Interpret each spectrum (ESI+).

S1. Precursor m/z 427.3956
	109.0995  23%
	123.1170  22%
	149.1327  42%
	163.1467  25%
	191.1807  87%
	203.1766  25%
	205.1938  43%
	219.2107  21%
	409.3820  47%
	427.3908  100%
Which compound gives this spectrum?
Ion C30H51O+, likely [M+H]+ of C30H50O; structure open. Likely class: Prenol lipids. Eluted at 1058 s.
Peaks: 427.3908 C30H51O+ precursor; 409.3820 C30H49+ (loss of H2O); 219.2107 C16H27+; 205.1938 C15H25+; 163.1467 C12H19+

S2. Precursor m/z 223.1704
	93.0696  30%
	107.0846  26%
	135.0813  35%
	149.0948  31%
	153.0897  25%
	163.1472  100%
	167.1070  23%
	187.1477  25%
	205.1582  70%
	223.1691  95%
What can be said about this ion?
Ion C14H23O2+, likely [M+H]+ of C14H22O2; structure open. Eluted at 1039 s.
Peaks: 223.1691 C14H23O2+ precursor; 205.1582 C14H21O+ (loss of H2O); 187.1477 C14H19+ (loss of 2 H2O); 167.1070 C10H15O2+ (loss of C4H8); 163.1472 C12H19+ (loss of C2H4O2); 153.0897 C9H13O2+ (loss of C5H10); 149.0948 C10H13O+ (loss of C4H10O); 107.0846 C8H11+; 93.0696 C7H9+

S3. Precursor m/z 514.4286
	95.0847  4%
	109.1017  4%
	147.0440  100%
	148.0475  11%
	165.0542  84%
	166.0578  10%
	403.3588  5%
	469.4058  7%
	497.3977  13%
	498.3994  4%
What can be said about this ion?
Tentative formulas, best first: C33H56NO3+ (score 0.69, explains 62%). Top candidate: [M+H]+ of C33H55NO3. Under C33H56NO3+: main product ions: 497.3977 C33H53O3+, 165.0542 C9H9O3+, 147.0440 C9H7O2+. Precursor loses NH3 to 497.3977. Eluted at 1047 s.

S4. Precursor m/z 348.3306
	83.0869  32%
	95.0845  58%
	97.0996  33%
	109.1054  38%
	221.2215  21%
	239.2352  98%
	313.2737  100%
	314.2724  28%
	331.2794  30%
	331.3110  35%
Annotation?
Small ions: 95.0845 C7H11+. Eluted at 1044 s.

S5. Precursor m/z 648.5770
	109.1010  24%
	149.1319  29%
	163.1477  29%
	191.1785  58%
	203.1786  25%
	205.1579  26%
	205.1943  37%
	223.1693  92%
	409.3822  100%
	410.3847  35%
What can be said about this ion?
Ion formula probably C44H74NO2+. Eluted at 1053 s.
Peaks: 409.3822 C30H49+; 223.1693 C14H23O2+; 205.1943 C15H25+; 205.1579 C14H21O+; 203.1786 C15H23+; 191.1785 C14H23+; 163.1477 C12H19+; 109.1010 C8H13+

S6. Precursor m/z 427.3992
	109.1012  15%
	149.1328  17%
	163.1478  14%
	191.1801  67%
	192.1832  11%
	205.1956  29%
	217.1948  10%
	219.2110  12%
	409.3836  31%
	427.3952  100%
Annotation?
Small ions: 163.1478 C12H19+, 109.1012 C8H13+. Eluted at 1039 s.

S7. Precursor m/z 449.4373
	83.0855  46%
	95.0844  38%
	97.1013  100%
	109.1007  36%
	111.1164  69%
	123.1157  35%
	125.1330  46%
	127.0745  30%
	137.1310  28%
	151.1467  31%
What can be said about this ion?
Ion formula probably C30H57O2+. This scan alone may not settle the call. Eluted at 1049 s.
Peaks: 151.1467 C11H19+; 137.1310 C10H17+; 127.0745 C7H11O2+; 111.1164 C8H15+; 109.1007 C8H13+; 97.1013 C7H13+; 95.0844 C7H11+; 83.0855 C6H11+

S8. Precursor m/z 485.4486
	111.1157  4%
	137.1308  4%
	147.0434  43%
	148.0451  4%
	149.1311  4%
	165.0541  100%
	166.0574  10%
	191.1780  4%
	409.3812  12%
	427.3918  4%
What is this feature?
Ion formula probably C32H57N2O+. This ion alone may not settle the call. Some main peaks are unassigned, so the spectrum may be mixed. Eluted at 1068 s.

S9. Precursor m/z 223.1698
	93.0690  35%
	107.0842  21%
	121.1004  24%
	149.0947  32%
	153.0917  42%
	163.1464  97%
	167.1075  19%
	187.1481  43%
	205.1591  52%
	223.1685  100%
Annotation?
Ion formula probably C14H23O2+. The call may need more than this one scan. Eluted at 1053 s.

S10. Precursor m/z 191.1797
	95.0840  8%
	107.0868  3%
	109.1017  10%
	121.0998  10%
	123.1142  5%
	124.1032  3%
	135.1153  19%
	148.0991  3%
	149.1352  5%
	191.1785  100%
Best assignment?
Composition C14H23+; not identified further. This scan alone may not settle the call. Eluted at 1069 s.

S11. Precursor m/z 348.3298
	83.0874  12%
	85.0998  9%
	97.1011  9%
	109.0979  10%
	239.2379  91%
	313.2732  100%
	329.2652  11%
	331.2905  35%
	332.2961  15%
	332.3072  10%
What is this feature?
Small ions: 97.1011 C7H13+. Eluted at 1046 s.

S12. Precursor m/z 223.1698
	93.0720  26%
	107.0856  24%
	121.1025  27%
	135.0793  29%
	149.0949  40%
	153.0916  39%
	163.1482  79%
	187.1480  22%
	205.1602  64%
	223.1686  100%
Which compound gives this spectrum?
Ion formula probably C14H23O2+. The call may need more than this one scan. Eluted at 1057 s.
Peaks: 223.1686 C14H23O2+ precursor; 187.1480 C14H19+ (loss of 2 H2O); 163.1482 C12H19+ (loss of C2H4O2); 149.0949 C10H13O+ (loss of C4H10O); 135.0793 C9H11O+ (loss of C5H12O); 107.0856 C8H11+

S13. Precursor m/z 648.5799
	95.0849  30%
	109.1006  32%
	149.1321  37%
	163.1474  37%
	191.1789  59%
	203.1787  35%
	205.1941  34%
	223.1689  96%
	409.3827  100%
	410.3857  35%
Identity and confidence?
Small ions: 163.1474 C12H19+, 109.1006 C8H13+, 95.0849 C7H11+. Eluted at 1058 s.

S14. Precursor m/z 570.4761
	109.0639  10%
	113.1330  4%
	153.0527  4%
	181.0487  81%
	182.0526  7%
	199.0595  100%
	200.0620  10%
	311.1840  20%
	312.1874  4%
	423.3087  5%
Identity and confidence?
Ion C33H64NO6+, likely [M+NH4]+ of C33H60O6; structure open. Eluted at 1070 s.
Peaks: 311.1840 C17H27O5+; 199.0595 C9H11O5+; 181.0487 C9H9O4+; 109.0639 C7H9O+
Possible structures for C33H60O6 [M+NH4]+ (probability): tris(2-ethylhexyl) cyclohexane-1,2,4-tricarboxylate, CCCCC(CC)COC(=O)C1CCC(C(=O)OCC(CC)CCCC)C(C(=O)OCC(CC)CCCC)C1, p=0.16; tris(2-ethylhexyl) cyclohexane-1,2,3-tricarboxylate, CCCCC(CC)COC(=O)C1CCCC(C(=O)OCC(CC)CCCC)C1C(=O)OCC(CC)CCCC, p=0.10; tris(2-ethylhexyl) cyclohexane-1,3,5-tricarboxylate, CCCCC(CC)COC(=O)C1CC(C(=O)OCC(CC)CCCC)CC(C(=O)OCC(CC)CCCC)C1, p=0.07; trioctyl cyclohexane-1,3,5-tricarboxylate, CCCCCCCCOC(=O)C1CC(C(=O)OCCCCCCCC)CC(C(=O)OCCCCCCCC)C1, p=0.05; tris(6-methylheptyl) cyclohexane-1,3,5-tricarboxylate, CC(C)CCCCCOC(=O)C1CC(C(=O)OCCCCCC(C)C)CC(C(=O)OCCCCCC(C)C)C1, p=0.04; other, p=0.58

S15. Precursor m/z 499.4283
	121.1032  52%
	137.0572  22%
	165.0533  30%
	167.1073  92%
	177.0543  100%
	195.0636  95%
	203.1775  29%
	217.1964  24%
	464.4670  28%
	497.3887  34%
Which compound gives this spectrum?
Ion formula probably C32H55N2O2+. This ion alone may not settle the call. Some main peaks are unassigned, so the spectrum may be mixed. Eluted at 1065 s.

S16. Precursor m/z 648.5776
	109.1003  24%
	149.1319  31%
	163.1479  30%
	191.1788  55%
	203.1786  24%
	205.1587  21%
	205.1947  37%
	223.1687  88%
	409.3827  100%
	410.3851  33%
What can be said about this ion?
Tentative formulas, best first: C41H78NO2S+ (score 0.08, explains 91%). Small ions: 163.1479 C12H19+, 109.1003 C8H13+. Eluted at 1055 s.

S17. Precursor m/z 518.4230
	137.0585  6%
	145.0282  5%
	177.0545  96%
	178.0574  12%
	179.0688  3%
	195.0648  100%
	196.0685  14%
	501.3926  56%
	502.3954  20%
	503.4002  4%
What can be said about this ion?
Ion C32H56NO4+, likely [M+NH4]+ of C32H52O4; structure open. Likely class: Cinnamic acids and derivatives. Eluted at 1060 s.
Peaks: 501.3926 C32H53O4+ (loss of NH3); 195.0648 C10H11O4+; 177.0545 C10H9O3+; 145.0282 C9H5O2+; 137.0585 C8H9O2+
Possible structures for C32H52O4 [M+NH4]+ (probability): CCCCCCCCC=CCCCCCCCCCCCCOC(=O)C=Cc1ccc(O)c(OC)c1 (in silico), p=0.17; other, p=0.83

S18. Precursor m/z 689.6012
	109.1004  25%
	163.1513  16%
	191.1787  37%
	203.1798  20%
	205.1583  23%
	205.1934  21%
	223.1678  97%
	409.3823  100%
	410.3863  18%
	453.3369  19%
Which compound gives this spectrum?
Tentative formulas, best first: C46H77N2O2+ (score 0.34, explains 69%). Small ions: 109.1004 C8H13+. Eluted at 1056 s.

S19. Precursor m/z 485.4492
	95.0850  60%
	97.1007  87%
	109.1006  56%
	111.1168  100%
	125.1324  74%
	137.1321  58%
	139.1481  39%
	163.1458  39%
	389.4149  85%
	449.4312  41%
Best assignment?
Ion formula probably C32H57N2O+. This ion alone may not settle the call. Eluted at 1051 s.
Peaks: 389.4149 C28H53+ (loss of C4H4N2O); 139.1481 C10H19+; 137.1321 C10H17+; 125.1324 C9H17+; 111.1168 C8H15+; 109.1006 C8H13+; 97.1007 C7H13+; 95.0850 C7H11+

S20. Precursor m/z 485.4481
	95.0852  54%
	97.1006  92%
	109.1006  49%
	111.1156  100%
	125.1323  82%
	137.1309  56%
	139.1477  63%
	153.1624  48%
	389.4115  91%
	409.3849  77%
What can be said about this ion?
Ion formula probably C32H57N2O+. This ion alone may not settle the call. Eluted at 1049 s.
Peaks: 389.4115 C28H53+ (loss of C4H4N2O); 153.1624 C11H21+; 139.1477 C10H19+; 125.1323 C9H17+; 111.1156 C8H15+; 109.1006 C8H13+; 97.1006 C7H13+; 95.0852 C7H11+

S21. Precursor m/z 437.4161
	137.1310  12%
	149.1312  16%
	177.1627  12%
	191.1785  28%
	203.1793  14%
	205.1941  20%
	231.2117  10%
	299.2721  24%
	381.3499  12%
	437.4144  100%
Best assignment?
Tentative formulas, best first: C32H53+ (score 0.72, explains 70%). Under C32H53+: peaks explained: 381.3499 C28H45+, 299.2721 C22H35+, 205.1941 C15H25+, 203.1793 C15H23+, 191.1785 C14H23+, 177.1627 C13H21+, 137.1310 C10H17+. Precursor loses C4H8 to 381.3499. Eluted at 1062 s.

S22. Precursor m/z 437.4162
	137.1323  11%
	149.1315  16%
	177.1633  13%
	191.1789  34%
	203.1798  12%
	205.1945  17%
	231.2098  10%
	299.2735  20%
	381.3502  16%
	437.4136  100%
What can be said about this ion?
Tentative formulas, best first: C32H53+ (score 0.83, explains 91%). Under C32H53+: fragments: 381.3502 C28H45+, 299.2735 C22H35+, 231.2098 C17H27+, 205.1945 C15H25+, 203.1798 C15H23+, 191.1789 C14H23+, 177.1633 C13H21+, 137.1323 C10H17+. Precursor loses C4H8 to 381.3502. Eluted at 1047 s.

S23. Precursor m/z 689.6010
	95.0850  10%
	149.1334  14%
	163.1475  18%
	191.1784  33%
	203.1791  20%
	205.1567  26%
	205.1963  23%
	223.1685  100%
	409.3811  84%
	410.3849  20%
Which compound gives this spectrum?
Small ions: 163.1475 C12H19+, 95.0850 C7H11+. Eluted at 1073 s.

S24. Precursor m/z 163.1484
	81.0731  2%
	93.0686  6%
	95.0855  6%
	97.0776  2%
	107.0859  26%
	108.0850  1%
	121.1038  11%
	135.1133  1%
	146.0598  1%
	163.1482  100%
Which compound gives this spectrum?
Composition C12H19+; not identified further. This scan alone may not settle the call. Eluted at 1045 s.
Peaks: 163.1482 C12H19+ precursor; 107.0859 C8H11+ (loss of C4H8); 95.0855 C7H11+ (loss of C5H8); 93.0686 C7H9+ (loss of C5H10)

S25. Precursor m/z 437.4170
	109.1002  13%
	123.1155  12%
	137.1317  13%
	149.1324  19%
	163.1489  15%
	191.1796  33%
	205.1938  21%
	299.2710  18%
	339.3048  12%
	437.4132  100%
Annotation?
Tentative formulas, best first: C32H53+ (score 0.62, explains 86%). Under C32H53+: peaks explained: 339.3048 C25H39+, 299.2710 C22H35+, 205.1938 C15H25+, 191.1796 C14H23+, 137.1317 C10H17+, 109.1002 C8H13+. Eluted at 1064 s.

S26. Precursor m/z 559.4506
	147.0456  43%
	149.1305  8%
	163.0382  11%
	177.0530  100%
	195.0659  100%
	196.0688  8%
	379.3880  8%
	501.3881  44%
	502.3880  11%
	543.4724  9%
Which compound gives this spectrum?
Ion formula probably C34H59N2O4+. This ion alone may not settle the call. Eluted at 1062 s.

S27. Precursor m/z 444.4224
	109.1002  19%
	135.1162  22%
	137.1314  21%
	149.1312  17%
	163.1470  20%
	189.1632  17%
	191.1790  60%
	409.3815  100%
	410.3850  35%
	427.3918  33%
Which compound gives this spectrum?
Ion C30H54NO+, likely [M+NH4]+ of C30H50O; structure open. Likely class: Prenol lipids. Eluted at 1069 s.
Peaks: 427.3918 C30H51O+ (loss of NH3); 409.3815 C30H49+ (loss of H2O + NH3); 191.1790 C14H23+; 189.1632 C14H21+; 163.1470 C12H19+; 137.1314 C10H17+; 109.1002 C8H13+

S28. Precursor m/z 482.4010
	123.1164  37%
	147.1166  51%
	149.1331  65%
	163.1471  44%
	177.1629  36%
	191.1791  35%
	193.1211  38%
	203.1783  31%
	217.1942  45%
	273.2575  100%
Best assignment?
Ion C32H52NO2+, likely [M+NH4]+ of C32H48O2; structure open. Eluted at 1055 s.
Peaks: 273.2575 C20H33+; 217.1942 C16H25+; 203.1783 C15H23+; 193.1211 C12H17O2+; 191.1791 C14H23+; 177.1629 C13H21+; 163.1471 C12H19+; 147.1166 C11H15+

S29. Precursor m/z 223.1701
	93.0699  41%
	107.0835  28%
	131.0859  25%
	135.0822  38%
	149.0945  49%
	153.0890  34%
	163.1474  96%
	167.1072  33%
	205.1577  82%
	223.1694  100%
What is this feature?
Ion formula probably C14H23O2+. The call may need more than this one scan. Eluted at 1055 s.

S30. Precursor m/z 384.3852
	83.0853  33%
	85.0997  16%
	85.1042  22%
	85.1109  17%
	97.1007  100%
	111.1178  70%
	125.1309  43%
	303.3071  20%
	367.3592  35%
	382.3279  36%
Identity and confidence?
Composition C24H50NO2+; not identified further. Eluted at 1069 s.

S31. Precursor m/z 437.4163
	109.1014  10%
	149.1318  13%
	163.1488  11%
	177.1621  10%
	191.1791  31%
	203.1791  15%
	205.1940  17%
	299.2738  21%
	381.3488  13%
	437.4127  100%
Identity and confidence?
Tentative formulas, best first: C32H53+ (score 0.74, explains 82%). Under C32H53+: assigned ions: 381.3488 C28H45+, 299.2738 C22H35+, 205.1940 C15H25+, 203.1791 C15H23+, 191.1791 C14H23+, 177.1621 C13H21+, 109.1014 C8H13+. Eluted at 1045 s.

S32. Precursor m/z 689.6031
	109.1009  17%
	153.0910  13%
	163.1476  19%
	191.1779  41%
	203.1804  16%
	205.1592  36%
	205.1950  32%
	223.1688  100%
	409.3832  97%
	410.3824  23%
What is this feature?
Small ions: 163.1476 C12H19+, 153.0910 C9H13O2+, 109.1009 C8H13+. Eluted at 1057 s.

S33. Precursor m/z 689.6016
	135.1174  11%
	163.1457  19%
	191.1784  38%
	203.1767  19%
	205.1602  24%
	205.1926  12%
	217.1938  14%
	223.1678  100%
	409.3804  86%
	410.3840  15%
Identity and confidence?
No annotation. Eluted at 1074 s.

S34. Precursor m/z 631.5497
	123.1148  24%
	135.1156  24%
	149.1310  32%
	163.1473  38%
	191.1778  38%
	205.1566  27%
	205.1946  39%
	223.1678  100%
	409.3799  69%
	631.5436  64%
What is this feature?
Small ions: 163.1473 C12H19+. Eluted at 1072 s.

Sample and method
Organism or sample type: Euphorbia hirta
Acquired on: Maxis II q-TOF
Preparation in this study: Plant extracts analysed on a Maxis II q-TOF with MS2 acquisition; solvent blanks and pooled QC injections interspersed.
This injection: material: stem
Study: Various plant parts
Tags: Euphorbia, LC-MS
